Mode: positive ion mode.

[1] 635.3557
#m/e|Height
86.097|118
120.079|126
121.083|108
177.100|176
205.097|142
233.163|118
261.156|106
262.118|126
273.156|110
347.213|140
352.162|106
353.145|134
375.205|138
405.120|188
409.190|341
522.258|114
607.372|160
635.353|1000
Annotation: Ion formula probably C34H47N6O6+. Estimated probability 0.58. Retention time: 5.7 min.
Possible structures for C34H46N6O6 [M+H]+ (probability): CC(C)CC1NC(=O)CNC(=O)C(CC(C)C)NC(=O)C(Cc2ccccc2)NC(=O)CNC(=O)C(Cc2ccccc2)NC1=O: 0.29 | CC(C)CC1NC(=O)CNC(=O)C(Cc2ccccc2)NC(=O)C(CC(C)C)NC(=O)CNC(=O)C(Cc2ccccc2)NC1=O: 0.04 | none of these: 0.67
Peak formulas, by exact mass: 635.353 = C34H47N6O6+ (precursor) | 522.258 = C27H34N6O5+• | 409.190 = C24H27NO5+• | 405.120 = C21H17N4O5+ | 375.205 = C22H25N5O+• | 353.145 = C15H21N4O6+ | 352.162 = C15H22N5O5+ | 347.213 = C23H27N2O+ | 273.156 = C11H21N4O4+ | 262.118 = C13H16N3O3+ | 261.156 = C10H21N4O4+ | 233.163 = C12H19N5+• | 205.097 = C11H13N2O2+ | 86.097 = C5H12N+

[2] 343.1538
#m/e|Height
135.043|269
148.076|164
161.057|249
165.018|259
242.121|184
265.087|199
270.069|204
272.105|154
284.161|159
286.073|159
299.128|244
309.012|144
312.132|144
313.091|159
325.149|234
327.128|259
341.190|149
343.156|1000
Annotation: Ion formula probably C20H23O5+. Much of the strong signal is not assigned to this ion. Retention time: 5.7 min.

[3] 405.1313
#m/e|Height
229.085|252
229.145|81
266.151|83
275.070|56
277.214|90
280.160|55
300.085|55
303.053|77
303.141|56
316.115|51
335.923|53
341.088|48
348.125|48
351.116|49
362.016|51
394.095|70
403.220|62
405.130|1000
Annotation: Composition C22H22NaO6+; not identified further. Another ion of the same compound would help confirm this. Retention time: 5.7 min.

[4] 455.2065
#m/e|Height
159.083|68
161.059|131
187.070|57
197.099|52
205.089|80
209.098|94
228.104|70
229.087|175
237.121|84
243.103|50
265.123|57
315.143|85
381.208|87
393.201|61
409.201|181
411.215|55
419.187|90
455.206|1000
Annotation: Ion C26H31O7+, likely [M+H]+ of C26H30O7; structure open. Retention time: 5.8 min.

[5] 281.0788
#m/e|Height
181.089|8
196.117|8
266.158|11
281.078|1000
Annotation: Ion formula probably C15H14NaO4+. A better scan would help confirm this. Retention time: 5.8 min.

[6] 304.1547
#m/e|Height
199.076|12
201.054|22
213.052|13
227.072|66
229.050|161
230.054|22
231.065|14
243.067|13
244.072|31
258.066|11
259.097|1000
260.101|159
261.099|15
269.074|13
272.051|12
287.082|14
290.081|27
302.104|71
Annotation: Ion formula probably C17H22NO4+. Estimated probability 0.73. Retention time: 5.8 min.
Peak formulas, by exact mass: 259.097 = C15H15O4+

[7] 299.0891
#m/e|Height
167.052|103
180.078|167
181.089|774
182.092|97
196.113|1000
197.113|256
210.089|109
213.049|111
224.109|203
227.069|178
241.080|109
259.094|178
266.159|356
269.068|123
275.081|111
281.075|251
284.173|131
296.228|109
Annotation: Ion formula probably C15H16NaO5+. A better scan would help confirm this. Much of the strong signal is not assigned to this ion. Retention time: 5.8 min.

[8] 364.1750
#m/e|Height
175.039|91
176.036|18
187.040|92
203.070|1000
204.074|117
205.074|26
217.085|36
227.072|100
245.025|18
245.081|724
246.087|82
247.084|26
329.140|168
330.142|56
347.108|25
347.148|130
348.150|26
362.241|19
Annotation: Ion C19H26NO6+, likely [M+NH4]+ of C19H22O6; structure open. Class: Coumarins and derivatives. Estimated probability 0.98. Retention time: 5.9 min.
Possible structures for C19H22O6 [M+NH4]+ (probability): CC(C)CC(=O)OC1C(O)c2c(ccc3ccc(=O)oc23)OC1(C)C: 0.08 | CC(C)CC(=O)OC1c2c(ccc3ccc(=O)oc23)OC(C)(C)C1O: 0.04 | CCC(C)C(=O)OC1c2c(ccc3ccc(=O)oc23)OC(C)(C)C1O: 0.03 | none of these: 0.85
Peak formulas, by exact mass: 347.148 = C19H23O6+ | 245.081 = C14H13O4+ | 203.070 = C12H11O3+ | 175.039 = C10H7O3+

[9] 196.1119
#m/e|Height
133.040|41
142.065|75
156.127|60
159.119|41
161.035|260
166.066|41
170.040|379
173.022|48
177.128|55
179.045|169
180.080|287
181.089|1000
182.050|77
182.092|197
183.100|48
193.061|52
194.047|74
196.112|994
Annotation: Ion formula probably C14H14N+. Estimated probability 0.69. Retention time: 5.9 min.
Peak formulas, by exact mass: 196.112 = C14H14N+ (precursor) | 181.089 = C13H11N+• | 180.080 = C13H10N+ | 166.066 = C12H8N+ | 142.065 = C10H8N+

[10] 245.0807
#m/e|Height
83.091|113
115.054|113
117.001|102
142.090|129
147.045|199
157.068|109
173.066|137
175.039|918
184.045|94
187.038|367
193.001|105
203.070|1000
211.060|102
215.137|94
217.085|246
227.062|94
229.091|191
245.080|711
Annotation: Composition C14H13O4+; not identified further. Estimated probability 0.98. Retention time: 5.9 min.
Possible structures (probability): Khellactone, CC1(C)Oc2ccc3ccc(=O)oc3c2C(O)C1O as [M+H-H2O]+: 0.30 | CC1(C)Oc2ccc3ccc(=O)oc3c2CC1=O as [M+H]+: 0.11 | (2-oxo-8-prop-2-enylchromen-7-yl) acetate, C=CCc1c(OC(C)=O)ccc2ccc(=O)oc12 as [M+H]+: 0.08 | none of these: 0.51
Peak formulas, by exact mass: 245.080 = C14H13O4+ (precursor) | 217.085 = C13H13O3+ | 203.070 = C12H11O3+ | 187.038 = C11H7O3+ | 175.039 = C10H7O3+ | 147.045 = C9H7O2+ | 115.054 = C9H7+

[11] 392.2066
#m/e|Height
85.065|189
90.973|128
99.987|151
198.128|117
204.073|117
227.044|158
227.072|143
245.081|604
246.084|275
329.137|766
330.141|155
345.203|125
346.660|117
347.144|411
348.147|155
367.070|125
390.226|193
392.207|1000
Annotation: Composition C21H30NO6+; not identified further. Retention time: 5.9 min.

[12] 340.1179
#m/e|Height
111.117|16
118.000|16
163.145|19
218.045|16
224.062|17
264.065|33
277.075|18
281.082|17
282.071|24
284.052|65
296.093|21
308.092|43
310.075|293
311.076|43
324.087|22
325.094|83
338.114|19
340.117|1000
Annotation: Ion formula probably C19H18NO5+. A better scan would help confirm this. Retention time: 5.9 min.

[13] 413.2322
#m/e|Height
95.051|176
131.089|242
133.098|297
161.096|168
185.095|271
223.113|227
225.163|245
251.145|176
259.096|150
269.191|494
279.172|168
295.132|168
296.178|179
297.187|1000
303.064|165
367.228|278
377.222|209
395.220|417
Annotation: Composition C25H33O5+; not identified further. Retention time: 6.0 min.

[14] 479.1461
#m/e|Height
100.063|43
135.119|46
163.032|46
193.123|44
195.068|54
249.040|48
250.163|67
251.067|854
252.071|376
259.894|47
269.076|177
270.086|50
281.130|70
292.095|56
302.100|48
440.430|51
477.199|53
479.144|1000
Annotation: Composition C28H24NaO6+; not identified further. A better scan would help confirm this. Retention time: 6.0 min.

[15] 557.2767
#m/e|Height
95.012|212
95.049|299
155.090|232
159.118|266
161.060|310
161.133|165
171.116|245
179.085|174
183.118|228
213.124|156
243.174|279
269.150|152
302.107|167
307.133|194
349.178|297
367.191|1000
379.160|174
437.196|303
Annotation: By mass alone: 95.049 C6H7O+, 95.012 C5H3O2+. No formula scored well. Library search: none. Retention time: 6.0 min.

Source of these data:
Sample origin: Citrus sinensis
Mass spectrometer: maXis 4G
Preparation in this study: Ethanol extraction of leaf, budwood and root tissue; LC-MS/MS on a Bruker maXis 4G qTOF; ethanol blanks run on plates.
This injection: extract: ethanol; setting: orchard grove; disease rating: 1; genotype: rootstock Swingle; strain: Hamlin scion; health: Survivor; material: Roots
Dataset: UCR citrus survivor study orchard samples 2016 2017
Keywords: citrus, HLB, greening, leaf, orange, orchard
